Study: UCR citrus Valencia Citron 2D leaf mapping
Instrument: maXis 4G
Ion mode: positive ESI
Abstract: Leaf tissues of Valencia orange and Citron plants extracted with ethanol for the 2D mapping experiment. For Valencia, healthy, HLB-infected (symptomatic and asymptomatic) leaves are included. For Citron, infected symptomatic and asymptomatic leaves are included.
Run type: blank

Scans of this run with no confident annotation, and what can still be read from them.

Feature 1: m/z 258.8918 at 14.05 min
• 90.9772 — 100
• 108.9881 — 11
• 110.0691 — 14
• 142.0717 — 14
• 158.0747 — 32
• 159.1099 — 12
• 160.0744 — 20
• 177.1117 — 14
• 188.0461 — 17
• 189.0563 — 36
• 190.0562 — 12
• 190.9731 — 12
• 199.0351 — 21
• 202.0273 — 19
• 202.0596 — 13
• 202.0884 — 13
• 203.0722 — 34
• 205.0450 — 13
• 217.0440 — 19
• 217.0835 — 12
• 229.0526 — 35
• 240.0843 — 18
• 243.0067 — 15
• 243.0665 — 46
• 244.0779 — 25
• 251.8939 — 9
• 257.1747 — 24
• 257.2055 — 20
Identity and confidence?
Reads as inorganic or metal-containing ion. This scan alone may not settle the call. Estimated probability 0.55.

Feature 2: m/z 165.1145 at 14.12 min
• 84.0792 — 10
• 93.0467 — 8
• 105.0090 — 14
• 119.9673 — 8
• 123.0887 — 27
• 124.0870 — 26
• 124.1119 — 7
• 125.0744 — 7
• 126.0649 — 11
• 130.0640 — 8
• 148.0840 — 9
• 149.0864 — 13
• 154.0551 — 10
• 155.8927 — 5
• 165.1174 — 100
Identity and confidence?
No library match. Formula: undetermined.

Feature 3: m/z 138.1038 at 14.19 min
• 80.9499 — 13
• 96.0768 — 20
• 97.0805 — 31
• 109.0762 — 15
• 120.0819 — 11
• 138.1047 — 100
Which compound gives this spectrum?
Best ion formula, uncertain: C7H12N3+. This scan alone may not settle the call.

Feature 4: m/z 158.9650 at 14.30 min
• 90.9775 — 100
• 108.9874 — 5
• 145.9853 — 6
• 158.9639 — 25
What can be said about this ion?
Reads as salt cluster ion (C2H2O4Na3+). This scan alone may not settle the call. Estimated probability 0.95.

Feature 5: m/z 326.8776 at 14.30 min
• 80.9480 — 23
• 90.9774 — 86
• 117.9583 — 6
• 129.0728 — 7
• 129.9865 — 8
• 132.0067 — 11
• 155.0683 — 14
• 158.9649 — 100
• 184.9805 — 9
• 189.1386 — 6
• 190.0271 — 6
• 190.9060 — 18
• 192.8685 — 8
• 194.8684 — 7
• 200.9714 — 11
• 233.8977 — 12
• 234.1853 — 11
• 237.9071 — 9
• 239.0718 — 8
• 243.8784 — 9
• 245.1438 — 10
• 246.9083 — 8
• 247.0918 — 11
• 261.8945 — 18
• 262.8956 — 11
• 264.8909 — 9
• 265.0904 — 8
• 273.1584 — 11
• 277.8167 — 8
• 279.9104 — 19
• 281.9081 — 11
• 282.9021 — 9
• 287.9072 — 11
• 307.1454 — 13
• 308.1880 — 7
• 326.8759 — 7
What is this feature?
Reads as inorganic or metal-containing ion. This scan alone may not settle the call. Estimated probability 0.78.

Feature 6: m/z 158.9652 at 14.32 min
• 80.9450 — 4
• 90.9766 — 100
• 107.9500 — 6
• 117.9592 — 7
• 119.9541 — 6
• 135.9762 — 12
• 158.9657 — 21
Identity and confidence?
Reads as inorganic or metal-containing ion. Estimated probability 0.80.

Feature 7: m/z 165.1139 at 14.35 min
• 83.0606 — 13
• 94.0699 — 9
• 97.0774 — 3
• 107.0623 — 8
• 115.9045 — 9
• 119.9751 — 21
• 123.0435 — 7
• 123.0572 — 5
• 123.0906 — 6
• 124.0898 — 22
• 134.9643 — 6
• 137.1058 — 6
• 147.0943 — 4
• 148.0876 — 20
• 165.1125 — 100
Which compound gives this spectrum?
The ion is C8H13N4+. This scan alone may not settle the call.

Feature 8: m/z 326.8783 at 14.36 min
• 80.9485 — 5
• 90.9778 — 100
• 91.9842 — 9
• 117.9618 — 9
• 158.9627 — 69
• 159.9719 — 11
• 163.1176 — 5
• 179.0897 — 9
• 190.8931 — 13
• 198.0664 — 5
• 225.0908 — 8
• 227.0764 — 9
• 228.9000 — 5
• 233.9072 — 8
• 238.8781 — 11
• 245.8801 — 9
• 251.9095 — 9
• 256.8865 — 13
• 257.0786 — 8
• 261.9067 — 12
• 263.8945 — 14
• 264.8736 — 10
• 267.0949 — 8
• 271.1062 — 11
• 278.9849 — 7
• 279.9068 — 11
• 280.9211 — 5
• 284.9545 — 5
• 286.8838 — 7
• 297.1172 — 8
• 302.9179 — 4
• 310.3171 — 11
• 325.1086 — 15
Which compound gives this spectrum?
Reads as inorganic or metal-containing ion. This scan alone may not settle the call. Estimated probability 0.78.

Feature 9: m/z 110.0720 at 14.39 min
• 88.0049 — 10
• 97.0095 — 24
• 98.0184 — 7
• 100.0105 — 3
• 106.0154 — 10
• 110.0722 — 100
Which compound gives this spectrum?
Ion C5H8N3+, likely [M+H]+ of C5H7N3; structure open.

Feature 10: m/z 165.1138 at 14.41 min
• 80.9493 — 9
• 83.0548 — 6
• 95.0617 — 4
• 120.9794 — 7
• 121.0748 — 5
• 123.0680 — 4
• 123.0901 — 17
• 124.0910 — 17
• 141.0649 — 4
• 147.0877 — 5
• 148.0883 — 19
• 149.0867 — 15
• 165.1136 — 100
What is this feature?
The ion is C8H13N4+. This scan alone may not settle the call.

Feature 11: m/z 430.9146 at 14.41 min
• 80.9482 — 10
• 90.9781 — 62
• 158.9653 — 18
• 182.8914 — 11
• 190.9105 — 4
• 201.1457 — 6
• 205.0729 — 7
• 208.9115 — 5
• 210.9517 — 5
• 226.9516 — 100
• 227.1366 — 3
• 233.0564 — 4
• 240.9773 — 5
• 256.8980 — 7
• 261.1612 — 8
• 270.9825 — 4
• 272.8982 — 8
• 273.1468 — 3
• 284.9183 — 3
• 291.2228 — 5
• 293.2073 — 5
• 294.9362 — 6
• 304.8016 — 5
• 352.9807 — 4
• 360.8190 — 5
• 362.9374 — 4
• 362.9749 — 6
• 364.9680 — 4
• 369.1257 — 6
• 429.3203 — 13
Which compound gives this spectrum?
Reads as inorganic or metal-containing ion. This scan alone may not settle the call. Estimated probability 0.78.

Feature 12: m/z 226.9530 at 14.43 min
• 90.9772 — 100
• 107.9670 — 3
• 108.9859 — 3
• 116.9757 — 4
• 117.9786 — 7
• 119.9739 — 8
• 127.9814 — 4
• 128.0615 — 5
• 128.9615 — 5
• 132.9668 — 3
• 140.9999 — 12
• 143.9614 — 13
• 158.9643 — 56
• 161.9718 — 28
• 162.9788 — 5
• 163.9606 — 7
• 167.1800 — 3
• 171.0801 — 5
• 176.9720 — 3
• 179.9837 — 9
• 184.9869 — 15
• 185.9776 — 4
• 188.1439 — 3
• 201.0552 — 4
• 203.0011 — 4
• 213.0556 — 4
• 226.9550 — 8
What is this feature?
Reads as inorganic or metal-containing ion. Estimated probability 0.80.

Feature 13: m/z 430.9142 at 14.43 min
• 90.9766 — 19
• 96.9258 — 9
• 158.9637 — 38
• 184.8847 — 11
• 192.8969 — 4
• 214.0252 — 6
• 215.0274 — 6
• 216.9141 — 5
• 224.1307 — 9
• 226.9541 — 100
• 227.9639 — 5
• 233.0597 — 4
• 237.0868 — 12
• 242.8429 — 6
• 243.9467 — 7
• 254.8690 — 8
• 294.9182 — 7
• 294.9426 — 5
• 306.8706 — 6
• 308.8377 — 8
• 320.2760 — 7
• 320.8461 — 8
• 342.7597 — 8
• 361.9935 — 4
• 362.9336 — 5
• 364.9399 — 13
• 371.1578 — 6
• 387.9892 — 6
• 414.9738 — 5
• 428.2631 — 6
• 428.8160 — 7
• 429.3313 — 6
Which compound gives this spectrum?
Reads as inorganic or metal-containing ion. This scan alone may not settle the call. Estimated probability 0.77.

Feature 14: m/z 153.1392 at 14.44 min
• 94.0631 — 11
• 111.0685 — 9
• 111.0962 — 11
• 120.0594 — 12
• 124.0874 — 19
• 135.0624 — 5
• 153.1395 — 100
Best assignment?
Best ion formula, uncertain: C9H17N2+. This scan alone may not settle the call.

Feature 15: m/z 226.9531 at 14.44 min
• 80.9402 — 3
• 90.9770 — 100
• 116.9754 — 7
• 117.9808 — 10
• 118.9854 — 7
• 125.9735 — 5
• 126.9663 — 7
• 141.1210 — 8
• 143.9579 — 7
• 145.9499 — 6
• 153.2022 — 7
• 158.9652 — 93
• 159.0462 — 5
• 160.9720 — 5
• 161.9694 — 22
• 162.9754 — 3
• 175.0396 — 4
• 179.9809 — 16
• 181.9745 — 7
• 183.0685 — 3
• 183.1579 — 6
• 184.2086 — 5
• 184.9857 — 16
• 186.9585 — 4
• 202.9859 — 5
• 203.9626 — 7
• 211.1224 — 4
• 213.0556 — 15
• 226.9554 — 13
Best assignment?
Reads as inorganic or metal-containing ion. Estimated probability 0.80.

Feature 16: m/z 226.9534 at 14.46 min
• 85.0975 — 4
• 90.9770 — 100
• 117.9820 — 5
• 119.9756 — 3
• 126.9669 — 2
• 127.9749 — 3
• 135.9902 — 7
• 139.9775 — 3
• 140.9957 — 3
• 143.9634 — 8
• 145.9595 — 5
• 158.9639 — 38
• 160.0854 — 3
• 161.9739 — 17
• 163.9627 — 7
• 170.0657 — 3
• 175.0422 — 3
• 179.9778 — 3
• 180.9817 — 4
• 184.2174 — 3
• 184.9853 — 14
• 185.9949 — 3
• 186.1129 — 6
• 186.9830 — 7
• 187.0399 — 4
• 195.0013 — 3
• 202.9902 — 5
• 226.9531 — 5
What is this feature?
Reads as inorganic or metal-containing ion. Estimated probability 0.80.
